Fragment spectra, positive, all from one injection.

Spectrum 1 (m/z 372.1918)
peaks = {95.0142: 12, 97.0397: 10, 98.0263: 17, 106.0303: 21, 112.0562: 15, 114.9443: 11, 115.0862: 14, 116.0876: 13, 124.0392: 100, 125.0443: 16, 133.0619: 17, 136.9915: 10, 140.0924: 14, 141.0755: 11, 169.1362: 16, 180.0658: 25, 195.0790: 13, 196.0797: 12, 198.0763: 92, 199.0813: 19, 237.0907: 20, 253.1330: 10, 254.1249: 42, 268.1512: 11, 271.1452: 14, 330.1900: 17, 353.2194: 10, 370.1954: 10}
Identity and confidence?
Ion formula probably C20H26N3O4+. Confidence 0.55. Retention time: 3.3 min.
Peaks: 97.0397 = C4H5N2O+; 115.0862 = C5H11N2O+; 124.0392 = C6H6NO2+; 180.0658 = C9H10NO3+ (loss of C11H16N2O); 198.0763 = C9H12NO4+ (loss of C11H14N2); 237.0907 = C16H13O2+ (loss of C4H13N3O2); 253.1330 = C16H17N2O+ (loss of C4H9NO3); 254.1249 = C12H18N2O4+•; 271.1452 = C16H19N2O2+ (loss of C4H7NO2)

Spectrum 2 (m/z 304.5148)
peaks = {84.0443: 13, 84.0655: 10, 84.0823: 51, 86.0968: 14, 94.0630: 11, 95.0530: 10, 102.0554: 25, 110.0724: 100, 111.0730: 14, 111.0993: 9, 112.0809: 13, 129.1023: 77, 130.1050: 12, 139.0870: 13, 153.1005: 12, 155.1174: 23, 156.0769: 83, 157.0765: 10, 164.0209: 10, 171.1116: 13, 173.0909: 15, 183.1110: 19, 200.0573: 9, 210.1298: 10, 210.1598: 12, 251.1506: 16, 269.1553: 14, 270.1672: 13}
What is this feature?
Small ions: 102.0554 C4H8NO2+, 86.0968 C5H12N+, 84.0443 C4H6NO+. Retention time: 3.4 min.

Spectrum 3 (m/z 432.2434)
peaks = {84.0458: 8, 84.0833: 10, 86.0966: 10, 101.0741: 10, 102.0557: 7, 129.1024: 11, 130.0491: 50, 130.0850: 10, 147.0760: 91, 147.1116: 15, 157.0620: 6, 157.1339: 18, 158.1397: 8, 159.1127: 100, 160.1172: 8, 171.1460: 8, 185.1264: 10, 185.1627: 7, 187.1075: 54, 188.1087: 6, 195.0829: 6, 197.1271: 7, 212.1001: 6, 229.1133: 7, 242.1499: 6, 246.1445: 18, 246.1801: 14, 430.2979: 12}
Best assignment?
C18H34N5O7+; most likely C18H33N5O7 as [M+H]+. No structure assigned. A better scan would help confirm this. Confidence 0.85. Retention time: 3.4 min.
Peaks: 86.0966 = C5H12N+; 102.0557 = C4H8NO2+; 130.0491 = C5H8NO3+; 147.0760 = C5H11N2O3+; 147.1116 = C6H15N2O2+; 157.1339 = C8H17N2O+; 159.1127 = C7H15N2O2+; 187.1075 = C8H15N2O3+; 197.1271 = C10H17N2O2+; 229.1133 = C5H17N4O6+; 242.1499 = C11H20N3O3+ (loss of C7H14N2O4); 246.1445 = C10H20N3O4+ (loss of C8H14N2O3); 246.1801 = C11H24N3O3+ (loss of C7H10N2O4)
Candidates for C18H33N5O7 [M+H]+, with the chance of each: CC(C)CC(NC(=O)C(C)NC(=O)C(N)CCC(N)=O)C(=O)NC(C(=O)O)C(C)O (in silico), p=0.10; CCC(C)C(NC(=O)C(C)NC(=O)C(N)CCC(N)=O)C(=O)NC(C(=O)O)C(C)O (in silico), p=0.03; something else, p=0.87

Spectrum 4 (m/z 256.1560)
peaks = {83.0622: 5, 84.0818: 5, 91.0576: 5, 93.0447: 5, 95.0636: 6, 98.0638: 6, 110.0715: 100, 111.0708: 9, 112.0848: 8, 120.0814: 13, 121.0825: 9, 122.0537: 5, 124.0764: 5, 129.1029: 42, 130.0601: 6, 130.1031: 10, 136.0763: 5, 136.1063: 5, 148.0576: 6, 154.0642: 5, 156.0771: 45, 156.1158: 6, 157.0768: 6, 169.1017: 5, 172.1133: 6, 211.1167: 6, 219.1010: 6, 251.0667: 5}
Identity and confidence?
Small ions: 136.0763 C8H10NO+, 124.0764 C7H10NO+, 84.0818 C5H10N+. Retention time: 3.8 min.

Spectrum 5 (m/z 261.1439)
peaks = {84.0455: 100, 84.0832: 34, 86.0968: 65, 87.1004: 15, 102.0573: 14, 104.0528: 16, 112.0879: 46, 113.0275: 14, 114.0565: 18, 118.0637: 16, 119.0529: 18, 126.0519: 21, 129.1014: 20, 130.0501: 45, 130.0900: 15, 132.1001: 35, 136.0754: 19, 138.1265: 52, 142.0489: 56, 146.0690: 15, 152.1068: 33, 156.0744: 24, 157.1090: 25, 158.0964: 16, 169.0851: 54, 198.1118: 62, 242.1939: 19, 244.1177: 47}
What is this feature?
The ion is C11H21N2O5+. Class: Carboxylic acids and derivatives. Confidence 0.99. Retention time: 3.8 min.
Peaks: 86.0968 = C5H12N+ (loss of C6H9NO5); 118.0637 = C8H8N+ (loss of C3H13NO5); 130.0501 = C5H8NO3+ (loss of C6H13NO2); 136.0754 = C8H10NO+ (loss of C3H11NO4); 138.1265 = C9H16N+ (loss of C2H5NO5); 142.0489 = C6H8NO3+ (loss of C5H13NO2); 152.1068 = C9H14NO+ (loss of C2H7NO4); 169.0851 = C9H13O3+ (loss of C2H8N2O2); 198.1118 = C10H16NO3+ (loss of CH5NO2); 244.1177 = C11H18NO5+ (loss of NH3)

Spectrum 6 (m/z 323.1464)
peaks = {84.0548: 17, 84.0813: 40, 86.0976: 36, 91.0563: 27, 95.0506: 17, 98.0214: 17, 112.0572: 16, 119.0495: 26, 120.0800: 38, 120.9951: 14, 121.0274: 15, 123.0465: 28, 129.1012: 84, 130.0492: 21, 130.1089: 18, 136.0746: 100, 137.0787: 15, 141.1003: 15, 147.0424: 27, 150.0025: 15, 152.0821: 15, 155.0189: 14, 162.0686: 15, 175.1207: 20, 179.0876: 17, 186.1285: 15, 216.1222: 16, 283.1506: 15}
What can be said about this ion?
Small ions: 130.0492 C5H8NO3+, 84.0813 C5H10N+, 84.0548 C3H6N3+. Retention time: 3.9 min.

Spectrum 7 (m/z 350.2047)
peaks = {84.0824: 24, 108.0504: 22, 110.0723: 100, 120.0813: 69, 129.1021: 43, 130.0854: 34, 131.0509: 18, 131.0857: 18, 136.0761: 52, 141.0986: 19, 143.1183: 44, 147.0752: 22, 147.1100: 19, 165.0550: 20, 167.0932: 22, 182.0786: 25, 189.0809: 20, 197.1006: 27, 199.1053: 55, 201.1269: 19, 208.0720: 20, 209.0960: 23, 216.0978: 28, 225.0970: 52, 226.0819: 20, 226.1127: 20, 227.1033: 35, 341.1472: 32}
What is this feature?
Small ions: 147.0752 C5H11N2O3+, 143.1183 C7H15N2O+, 136.0761 C8H10NO+, 131.0857 C10H11+. Retention time: 4.0 min.

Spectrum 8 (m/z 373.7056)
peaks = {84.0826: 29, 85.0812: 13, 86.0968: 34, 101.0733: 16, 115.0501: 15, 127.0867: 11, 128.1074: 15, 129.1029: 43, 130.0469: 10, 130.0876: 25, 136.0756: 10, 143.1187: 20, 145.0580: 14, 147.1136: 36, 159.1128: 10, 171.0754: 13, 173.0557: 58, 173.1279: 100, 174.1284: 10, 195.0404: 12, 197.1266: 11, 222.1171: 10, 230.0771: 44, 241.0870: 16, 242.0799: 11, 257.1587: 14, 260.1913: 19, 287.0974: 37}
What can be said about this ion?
Small ions: 143.1187 C7H15N2O+, 128.1074 C7H14NO+, 86.0968 C5H12N+. Retention time: 4.0 min.

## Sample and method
Source: Solanum tuberosum
MS platform: maXis Impact
Material: potato tuber
Treatment: Baked
Strain: All Red
Flesh color: Red
Method: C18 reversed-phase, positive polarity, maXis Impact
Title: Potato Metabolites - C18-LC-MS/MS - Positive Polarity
Tags: Potato metabolites
